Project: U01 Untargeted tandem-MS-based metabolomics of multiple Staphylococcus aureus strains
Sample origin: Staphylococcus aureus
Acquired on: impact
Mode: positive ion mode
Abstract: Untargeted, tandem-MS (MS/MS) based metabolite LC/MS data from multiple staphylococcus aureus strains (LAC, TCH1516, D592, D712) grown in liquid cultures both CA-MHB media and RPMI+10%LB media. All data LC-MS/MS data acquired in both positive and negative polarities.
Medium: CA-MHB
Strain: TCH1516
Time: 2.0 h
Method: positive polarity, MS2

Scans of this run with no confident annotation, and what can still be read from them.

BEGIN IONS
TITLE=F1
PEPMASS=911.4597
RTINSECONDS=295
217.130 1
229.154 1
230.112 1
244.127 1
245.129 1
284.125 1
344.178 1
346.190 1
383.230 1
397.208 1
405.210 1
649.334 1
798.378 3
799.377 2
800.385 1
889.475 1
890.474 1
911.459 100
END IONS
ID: [M+Na]+ of C46H64N8O10; a weak lead is CCC(C)C(NC(=O)C1CCCN1C(=O)CNC(=O)C1CCCN1C(=O)C(Cc1ccccc1)NC(=O)C1CCCN1C(=O)C(Cc1ccc(O)cc1)NC(=O)C(N)C(C)C)C(=O)O or something close to it. Likely class: Carboxylic acids and derivatives. This ion alone may not settle the call. Estimated probability 0.50.

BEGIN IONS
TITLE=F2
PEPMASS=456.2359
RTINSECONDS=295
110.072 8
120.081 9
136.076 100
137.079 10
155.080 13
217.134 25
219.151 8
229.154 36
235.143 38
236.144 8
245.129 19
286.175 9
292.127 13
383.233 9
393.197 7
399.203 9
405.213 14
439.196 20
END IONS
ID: By mass alone: 120.081 C8H10N+. Formula: undetermined. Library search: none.

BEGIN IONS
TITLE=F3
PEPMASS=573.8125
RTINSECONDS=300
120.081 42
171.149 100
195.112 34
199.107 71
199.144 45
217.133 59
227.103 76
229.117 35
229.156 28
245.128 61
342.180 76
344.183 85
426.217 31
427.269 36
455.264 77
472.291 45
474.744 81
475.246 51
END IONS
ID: By mass alone: 120.081 C8H10N+. Possible markers: 120.081 (phenylalanine immonium). Formula: undetermined. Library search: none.

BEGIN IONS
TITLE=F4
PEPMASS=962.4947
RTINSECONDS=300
217.133 15 C13H17N2O+
227.102 32
245.128 25 C14H17N2O2+
268.165 12 C13H22N3O3+
326.171 53
471.225 22
473.235 15
548.272 100
549.275 28
570.291 25
571.296 9
717.357 10
740.400 31
741.401 11
792.391 80
793.394 37
887.464 11 C46H63N8O10+
962.496 81 C48H68N9O12+ precursor
END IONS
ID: C48H68N9O12+; most likely C48H67N9O12 as [M+H]+. No structure assigned. Likely class: Carboxylic acids and derivatives. Estimated probability 0.85.
Candidates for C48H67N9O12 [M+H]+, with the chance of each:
14% CC(NC(=O)C(N)C(C)C)C(=O)N1CCCC1C(=O)NC(Cc1ccccc1)C(=O)N1CCCC1C(=O)NC(CCC(=O)O)C(=O)NC(C(=O)NC(Cc1ccccc1)C(=O)NCC(=O)O)C(C)C (in silico)
86% not listed

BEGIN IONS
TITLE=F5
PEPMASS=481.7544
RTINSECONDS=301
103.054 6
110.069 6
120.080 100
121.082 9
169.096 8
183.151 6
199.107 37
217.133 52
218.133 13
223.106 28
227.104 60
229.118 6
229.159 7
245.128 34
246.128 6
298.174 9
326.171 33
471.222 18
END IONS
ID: By mass alone: 120.080 C8H10N+, 103.054 C8H7+. Possible markers: 120.080 (phenylalanine immonium). Formula: undetermined. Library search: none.

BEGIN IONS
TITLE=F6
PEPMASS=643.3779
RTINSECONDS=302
120.078 17
136.073 48
155.083 33
183.149 100 C10H19N2O+
211.143 67 C11H19N2O2+
213.086 28
217.134 43 C13H17N2O+
227.103 27
229.154 40 C11H21N2O3+
230.112 80 C9H16N3O4+
244.130 67
245.130 29 C19H17+
301.149 42 C12H21N4O5+
337.222 32
342.238 27 C17H32N3O4+
365.213 23
399.204 19 C21H27N4O4+
532.236 33
END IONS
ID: C33H51N6O7+; most likely C33H50N6O7 as [M+H]+. No structure assigned. Likely class: Polypeptides. This scan alone may not settle the call. Estimated probability 0.84.
Candidates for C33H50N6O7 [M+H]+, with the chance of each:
8% CCC(C)C(NC(=O)C1CCCN1C(=O)C(Cc1ccccc1)NC(=O)C1CCCN1C(=O)CN)C(=O)NC(CC(C)C)C(=O)O
7% CCC(C)C(NC(=O)C(NC(=O)C1CCCN1C(=O)C(Cc1ccccc1)NC(=O)C1CCCN1C(=O)CN)C(C)CC)C(=O)O
85% not listed

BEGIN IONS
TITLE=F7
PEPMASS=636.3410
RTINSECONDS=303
116.069 26 C5H10NO2+
120.081 27 C8H10N+
183.152 36
211.147 20 C16H19+
213.126 32 C15H17O+
226.119 29 C10H16N3O3+
227.107 30 C15H15O2+
229.154 65 C11H21N2O3+
230.115 41
233.129 100 C13H17N2O2+
233.164 22 C14H21N2O+
234.133 20
244.128 41 C10H18N3O4+
261.125 73
279.132 34 C14H19N2O4+
326.173 26 C20H24NO3+
337.225 28 C22H29N2O+
376.189 21 C24H26NO3+
END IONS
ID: C34H46N5O7+; most likely C34H45N5O7 as [M+H]+. No structure assigned. This scan alone may not settle the call. Estimated probability 0.87.

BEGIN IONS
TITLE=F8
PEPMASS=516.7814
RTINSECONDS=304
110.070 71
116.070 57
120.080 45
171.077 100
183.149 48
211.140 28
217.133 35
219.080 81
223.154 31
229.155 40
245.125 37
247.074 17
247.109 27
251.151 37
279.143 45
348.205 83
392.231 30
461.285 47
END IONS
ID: By mass alone: 116.070 C5H10NO2+. Formula: undetermined. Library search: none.

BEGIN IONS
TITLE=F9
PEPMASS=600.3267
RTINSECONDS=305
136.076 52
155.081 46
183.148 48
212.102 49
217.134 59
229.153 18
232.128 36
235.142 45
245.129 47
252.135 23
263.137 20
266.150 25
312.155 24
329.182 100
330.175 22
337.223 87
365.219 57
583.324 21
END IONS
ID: Formula: undetermined. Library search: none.

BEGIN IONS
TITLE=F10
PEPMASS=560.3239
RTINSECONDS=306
120.080 38 C8H10N+
169.136 35
183.148 45 C10H19N2O+
197.127 59 C10H17N2O2+
199.107 72 C9H15N2O3+
213.087 54 C9H13N2O4+
215.134 50
217.132 52 C13H17N2O+
226.118 100 C10H16N3O3+
227.107 36 C15H15O2+
229.118 48 C10H17N2O4+
229.154 100 C11H21N2O3+
243.133 42 C11H19N2O4+
244.131 52 C15H18NO2+
339.200 42
341.182 40 C15H25N4O5+
344.181 69 C15H26N3O6+
468.250 60
END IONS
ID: Best ion formula, uncertain: C25H46N5O9+. This spectrum alone may not be enough to confirm it. Estimated probability 0.65.

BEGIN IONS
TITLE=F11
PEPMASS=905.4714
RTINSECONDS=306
215.138 14 C10H19N2O3+
217.135 13
227.104 41
228.105 10
229.154 19 C11H21N2O3+
230.114 10
244.129 12
245.127 20 C14H17N2O2+
268.163 10
326.172 38
471.224 11
491.251 100
492.255 23
570.288 16
735.370 67
736.376 25
740.406 14
905.475 48 C46H65N8O11+ precursor
END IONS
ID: Likely CC(NC(=O)C(N)C(C)C)C(=O)N1CCCC1C(=O)NC(Cc1ccccc1)C(=O)N1CCCC1C(=O)NC(CCC(=O)O)C(=O)NC(C(=O)NC(Cc1ccccc1)C(=O)O)C(C)C or a close isomer (C46H64N8O11, [M+H]+). Likely class: Carboxylic acids and derivatives. Estimated probability 0.76.
Candidates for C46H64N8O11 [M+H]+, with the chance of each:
76% CC(NC(=O)C(N)C(C)C)C(=O)N1CCCC1C(=O)NC(Cc1ccccc1)C(=O)N1CCCC1C(=O)NC(CCC(=O)O)C(=O)NC(C(=O)NC(Cc1ccccc1)C(=O)O)C(C)C
24% not listed

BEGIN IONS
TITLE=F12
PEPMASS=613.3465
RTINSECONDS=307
120.081 7 C8H10N+
169.133 17 C9H17N2O+
197.129 30 C10H17N2O2+
201.123 11 C9H17N2O3+
212.105 7 C14H14NO+
217.133 10 C13H17N2O+
245.114 100 C10H17N2O5+
246.117 13
296.198 27
342.182 19
355.164 7
395.266 14 C20H35N4O4+
427.269 10 C23H39O7+
455.265 16
492.318 7
555.331 6 C27H47N4O8+
583.324 19
584.324 8
END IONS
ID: Best ion formula, uncertain: C29H49N4O10+. Estimated probability 0.51.

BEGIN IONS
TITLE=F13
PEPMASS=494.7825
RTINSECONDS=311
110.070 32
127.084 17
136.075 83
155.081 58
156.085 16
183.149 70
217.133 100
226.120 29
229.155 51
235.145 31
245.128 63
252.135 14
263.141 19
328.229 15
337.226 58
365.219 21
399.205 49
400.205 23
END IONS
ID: Formula: undetermined. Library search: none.

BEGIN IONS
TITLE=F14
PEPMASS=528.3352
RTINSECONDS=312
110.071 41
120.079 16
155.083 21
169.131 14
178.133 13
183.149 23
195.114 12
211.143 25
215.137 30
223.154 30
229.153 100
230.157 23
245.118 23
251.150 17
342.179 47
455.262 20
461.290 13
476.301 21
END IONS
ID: Formula: undetermined. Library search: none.

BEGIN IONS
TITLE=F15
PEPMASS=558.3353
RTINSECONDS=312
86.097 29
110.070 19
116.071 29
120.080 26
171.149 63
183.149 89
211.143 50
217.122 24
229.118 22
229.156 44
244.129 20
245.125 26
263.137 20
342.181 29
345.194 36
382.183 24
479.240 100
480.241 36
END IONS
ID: By mass alone: 120.080 C8H10N+, 116.071 C5H10NO2+, 86.097 C5H12N+. Possible markers: 120.080 (phenylalanine immonium), 86.097 (leucine or isoleucine immonium). Formula: undetermined. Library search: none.
